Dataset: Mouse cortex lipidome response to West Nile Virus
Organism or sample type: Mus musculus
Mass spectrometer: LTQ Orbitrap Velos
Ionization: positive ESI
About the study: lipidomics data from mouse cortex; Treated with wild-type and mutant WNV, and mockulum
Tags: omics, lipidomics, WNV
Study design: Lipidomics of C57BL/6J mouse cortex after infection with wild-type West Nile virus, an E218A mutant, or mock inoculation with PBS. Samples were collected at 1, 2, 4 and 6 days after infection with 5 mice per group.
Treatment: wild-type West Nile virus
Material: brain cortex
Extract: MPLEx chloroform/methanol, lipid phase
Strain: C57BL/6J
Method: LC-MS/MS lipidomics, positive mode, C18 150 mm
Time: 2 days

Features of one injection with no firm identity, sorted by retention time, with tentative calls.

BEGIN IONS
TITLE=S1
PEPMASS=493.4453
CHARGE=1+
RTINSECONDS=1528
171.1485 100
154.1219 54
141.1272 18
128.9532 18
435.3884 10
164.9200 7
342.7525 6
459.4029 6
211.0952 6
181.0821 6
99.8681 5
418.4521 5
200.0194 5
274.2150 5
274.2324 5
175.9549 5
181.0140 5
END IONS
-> By mass alone: 141.1272 C9H17O+. Ranked ion formulas (unconfirmed): C29H57N4O2+ 0.09. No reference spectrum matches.

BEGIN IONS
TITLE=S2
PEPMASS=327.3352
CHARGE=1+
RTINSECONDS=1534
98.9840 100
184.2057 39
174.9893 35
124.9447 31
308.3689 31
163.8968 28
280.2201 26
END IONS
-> The ion is C20H43N2O+. A better scan would help confirm this.

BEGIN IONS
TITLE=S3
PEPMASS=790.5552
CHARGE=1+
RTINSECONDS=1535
184.0729 100 C5H15NO4P+
414.8537 7
645.3177 6
364.9174 6
193.7946 6
101.0828 6
108.0582 5
129.1242 5
682.5157 5 C39H73NO6P+ (C3H8O4 lost)
160.9065 5
493.7295 5
186.8367 5
203.2598 5
397.3585 5
203.8791 5
97.9740 5
195.9469 4
END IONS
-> A weak lead: PC 34:2;O2, C42H80NO10P, [M+H]+. Confidence 0.69.

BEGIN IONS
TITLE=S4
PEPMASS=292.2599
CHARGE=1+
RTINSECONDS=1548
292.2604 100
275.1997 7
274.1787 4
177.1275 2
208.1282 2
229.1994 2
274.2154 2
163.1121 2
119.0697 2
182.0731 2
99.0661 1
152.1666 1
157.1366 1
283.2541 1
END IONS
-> By mass alone: 119.0697 C5H11O3+. No confident formula. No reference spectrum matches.

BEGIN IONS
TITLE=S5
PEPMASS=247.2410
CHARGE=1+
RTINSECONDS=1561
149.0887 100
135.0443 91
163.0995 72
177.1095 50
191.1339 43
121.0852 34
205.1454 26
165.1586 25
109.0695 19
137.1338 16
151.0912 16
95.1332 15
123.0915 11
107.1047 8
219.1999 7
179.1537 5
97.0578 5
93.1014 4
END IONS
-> The ion is C18H31+. A better scan would help confirm this. Much of the strong signal is not assigned to this ion.

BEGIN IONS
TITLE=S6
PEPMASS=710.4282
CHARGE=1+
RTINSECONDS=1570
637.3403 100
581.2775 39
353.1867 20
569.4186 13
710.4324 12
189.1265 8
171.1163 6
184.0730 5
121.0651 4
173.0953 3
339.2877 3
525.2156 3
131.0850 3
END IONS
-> By mass alone: 171.1163 C13H15+. Ranked ion formulas (unconfirmed): C38H66NO7P2+ 0.29. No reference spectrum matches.

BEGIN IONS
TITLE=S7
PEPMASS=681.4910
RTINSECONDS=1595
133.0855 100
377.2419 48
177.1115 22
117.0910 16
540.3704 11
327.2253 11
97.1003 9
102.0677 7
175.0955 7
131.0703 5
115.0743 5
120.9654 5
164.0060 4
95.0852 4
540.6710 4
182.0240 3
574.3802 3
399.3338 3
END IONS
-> By mass alone: 133.0855 C6H13O3+, 131.0703 C6H11O3+, 117.0910 C6H13O2+, 97.1003 C7H13+. Often a marker: 133.0855 (polyethylene glycol unit); isomers are possible. No confident formula. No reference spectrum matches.

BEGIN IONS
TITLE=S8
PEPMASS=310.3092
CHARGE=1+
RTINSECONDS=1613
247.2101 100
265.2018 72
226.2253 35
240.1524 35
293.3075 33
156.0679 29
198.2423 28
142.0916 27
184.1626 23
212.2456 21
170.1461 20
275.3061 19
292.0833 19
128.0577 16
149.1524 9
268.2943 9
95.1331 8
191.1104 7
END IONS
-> The ion is C20H40NO+. A better scan would help confirm this.

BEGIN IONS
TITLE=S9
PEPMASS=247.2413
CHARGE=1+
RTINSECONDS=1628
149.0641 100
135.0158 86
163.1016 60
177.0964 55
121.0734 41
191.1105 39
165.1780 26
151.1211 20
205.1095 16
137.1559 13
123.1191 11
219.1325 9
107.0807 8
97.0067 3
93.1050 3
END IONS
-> The ion is C18H31+. A better scan would help confirm this. Much of the strong signal is not assigned to this ion.

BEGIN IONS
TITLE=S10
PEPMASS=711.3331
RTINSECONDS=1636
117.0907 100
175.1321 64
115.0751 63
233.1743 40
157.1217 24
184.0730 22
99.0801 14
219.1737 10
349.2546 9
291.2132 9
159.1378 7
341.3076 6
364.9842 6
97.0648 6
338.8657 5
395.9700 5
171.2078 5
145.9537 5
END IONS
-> By mass alone: 159.1378 C9H19O2+, 117.0907 C6H13O2+, 115.0751 C6H11O2+, 99.0801 C6H11O+, 97.0648 C6H9O+. No confident formula. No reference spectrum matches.

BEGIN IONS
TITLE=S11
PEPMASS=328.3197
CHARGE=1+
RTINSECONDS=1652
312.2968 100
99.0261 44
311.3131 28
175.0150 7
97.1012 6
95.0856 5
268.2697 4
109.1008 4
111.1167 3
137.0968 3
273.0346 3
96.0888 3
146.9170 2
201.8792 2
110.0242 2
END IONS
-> Tentative composition C20H42NO2+. Much of the strong signal is not assigned to this ion.

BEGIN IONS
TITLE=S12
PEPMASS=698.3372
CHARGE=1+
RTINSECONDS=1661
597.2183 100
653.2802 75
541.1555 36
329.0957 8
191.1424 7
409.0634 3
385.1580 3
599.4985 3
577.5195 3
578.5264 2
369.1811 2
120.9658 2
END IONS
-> Mass differences fit C2H7N to 653.2802. Ranked ion formulas (unconfirmed): C34H52NO14+ 0.14. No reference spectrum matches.

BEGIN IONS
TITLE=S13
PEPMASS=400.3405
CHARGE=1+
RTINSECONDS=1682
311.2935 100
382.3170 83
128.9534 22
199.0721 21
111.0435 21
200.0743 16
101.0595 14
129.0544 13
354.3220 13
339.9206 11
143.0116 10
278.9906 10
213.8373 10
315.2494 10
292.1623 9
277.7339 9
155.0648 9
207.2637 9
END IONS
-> Tentative composition C23H46NO4+. A better scan would help confirm this.

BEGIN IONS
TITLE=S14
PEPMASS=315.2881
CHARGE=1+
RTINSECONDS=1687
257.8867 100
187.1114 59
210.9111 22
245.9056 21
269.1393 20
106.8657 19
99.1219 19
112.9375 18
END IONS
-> Tentative composition C19H39O3+. A better scan would help confirm this.

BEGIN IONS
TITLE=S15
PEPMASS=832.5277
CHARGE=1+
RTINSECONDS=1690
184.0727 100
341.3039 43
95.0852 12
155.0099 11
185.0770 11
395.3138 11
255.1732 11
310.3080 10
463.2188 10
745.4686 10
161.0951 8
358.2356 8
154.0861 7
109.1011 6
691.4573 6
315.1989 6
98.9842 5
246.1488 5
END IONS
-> By mass alone: 154.0861 C8H12NO2+, 109.1011 C8H13+, 95.0852 C7H11+. No confident formula. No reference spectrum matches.

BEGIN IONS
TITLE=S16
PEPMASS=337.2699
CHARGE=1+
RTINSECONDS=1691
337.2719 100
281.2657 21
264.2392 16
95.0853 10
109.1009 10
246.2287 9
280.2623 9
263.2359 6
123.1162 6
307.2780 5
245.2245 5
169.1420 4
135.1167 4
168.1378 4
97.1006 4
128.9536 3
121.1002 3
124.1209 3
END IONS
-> Tentative composition C19H38NaO3+. This ion alone may not settle the call.

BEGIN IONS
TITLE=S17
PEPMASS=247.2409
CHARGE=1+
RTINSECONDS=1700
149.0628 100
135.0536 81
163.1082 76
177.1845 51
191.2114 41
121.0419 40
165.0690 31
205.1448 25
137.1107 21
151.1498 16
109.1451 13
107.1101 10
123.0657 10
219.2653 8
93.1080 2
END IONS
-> The ion is C18H31+. A better scan would help confirm this. Much of the strong signal is not assigned to this ion.

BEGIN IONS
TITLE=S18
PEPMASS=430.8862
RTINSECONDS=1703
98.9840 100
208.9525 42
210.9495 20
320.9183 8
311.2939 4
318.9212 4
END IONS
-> Likely inorganic or metal-containing ion. Confidence 0.80.

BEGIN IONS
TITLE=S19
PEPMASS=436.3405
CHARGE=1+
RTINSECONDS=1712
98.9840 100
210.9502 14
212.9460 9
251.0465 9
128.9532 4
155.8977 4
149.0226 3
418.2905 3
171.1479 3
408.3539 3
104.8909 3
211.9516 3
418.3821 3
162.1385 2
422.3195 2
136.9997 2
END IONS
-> Tentative composition C26H46NO4+. A better scan would help confirm this. Much of the strong signal is not assigned to this ion.

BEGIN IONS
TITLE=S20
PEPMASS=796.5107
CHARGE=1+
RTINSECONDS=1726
184.0730 100 C5H15NO4P+
266.2836 13 C18H36N+
796.5135 12 C43H75NO10P+ (precursor)
613.4442 10
737.4333 7
655.4865 6
364.2599 6 C18H39NO4P+
778.4971 5 C43H73NO9P+ (H2O lost)
341.3038 5 C21H41O3+
185.0768 3
124.9997 2
284.2919 2
119.0856 2
147.0798 2
330.0652 2
109.0644 2
END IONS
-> Tentative composition C43H75NO10P+. Confidence 0.78.

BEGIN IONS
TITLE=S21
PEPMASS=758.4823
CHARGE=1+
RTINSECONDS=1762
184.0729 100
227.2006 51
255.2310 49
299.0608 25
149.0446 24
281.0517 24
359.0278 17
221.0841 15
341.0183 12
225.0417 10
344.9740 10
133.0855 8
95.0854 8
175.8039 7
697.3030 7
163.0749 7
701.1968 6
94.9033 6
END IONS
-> By mass alone: 133.0855 C6H13O3+, 95.0854 C7H11+. No confident formula. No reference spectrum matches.

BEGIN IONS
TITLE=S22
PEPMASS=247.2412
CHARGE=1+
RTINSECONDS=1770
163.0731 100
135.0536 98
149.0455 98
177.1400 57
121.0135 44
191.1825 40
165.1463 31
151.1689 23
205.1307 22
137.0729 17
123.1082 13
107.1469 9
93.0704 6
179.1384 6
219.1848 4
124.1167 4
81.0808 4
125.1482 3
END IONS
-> The ion is C18H31+. A better scan would help confirm this. Much of the strong signal is not assigned to this ion.

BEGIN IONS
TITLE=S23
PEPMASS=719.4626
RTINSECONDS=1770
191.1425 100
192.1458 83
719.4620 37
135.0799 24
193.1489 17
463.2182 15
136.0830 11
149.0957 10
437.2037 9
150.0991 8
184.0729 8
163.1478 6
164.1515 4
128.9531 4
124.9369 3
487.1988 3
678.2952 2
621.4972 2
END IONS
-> By mass alone: 163.1478 C12H19+, 149.0957 C10H13O+. No confident formula. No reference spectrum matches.

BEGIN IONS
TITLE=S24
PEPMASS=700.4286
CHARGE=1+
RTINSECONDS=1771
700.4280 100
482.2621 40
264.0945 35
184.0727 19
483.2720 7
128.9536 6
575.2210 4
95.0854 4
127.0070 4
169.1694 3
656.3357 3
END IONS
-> By mass alone: 169.1694 C10H21N2+, 95.0854 C7H11+. No confident formula. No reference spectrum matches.

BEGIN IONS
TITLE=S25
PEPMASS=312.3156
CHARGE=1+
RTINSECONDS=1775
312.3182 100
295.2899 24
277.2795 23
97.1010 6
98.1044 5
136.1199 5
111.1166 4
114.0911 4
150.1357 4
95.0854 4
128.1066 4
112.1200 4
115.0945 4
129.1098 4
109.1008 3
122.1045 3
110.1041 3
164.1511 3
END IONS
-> Mass differences fit NH3 to 295.2899, H2O + NH3 to 277.2795. By mass alone: 111.1166 C8H15+, 109.1008 C8H13+, 97.1010 C7H13+, 95.0854 C7H11+. No confident formula. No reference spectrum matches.
